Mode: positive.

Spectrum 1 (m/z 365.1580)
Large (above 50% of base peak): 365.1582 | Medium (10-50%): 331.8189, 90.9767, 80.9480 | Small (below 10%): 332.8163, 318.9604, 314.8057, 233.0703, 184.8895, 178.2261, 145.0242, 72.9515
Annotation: Best ion formula, uncertain: C14H30KO8+. This ion alone may not settle the call. Collision energy 30.

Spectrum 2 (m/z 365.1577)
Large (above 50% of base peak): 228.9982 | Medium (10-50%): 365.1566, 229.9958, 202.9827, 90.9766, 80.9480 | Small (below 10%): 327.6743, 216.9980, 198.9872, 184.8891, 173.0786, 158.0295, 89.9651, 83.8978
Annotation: Best ion formula, uncertain: C14H30KO8+. This ion alone may not settle the call. Some main peaks are unassigned, so the spectrum may be mixed. Collision energy 30.

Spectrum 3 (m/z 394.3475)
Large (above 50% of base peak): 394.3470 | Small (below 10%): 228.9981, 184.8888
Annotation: The ion is C28H44N+. A better scan would help confirm this. Collision energy 25.

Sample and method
Source given for the study: Homo sapiens
Title: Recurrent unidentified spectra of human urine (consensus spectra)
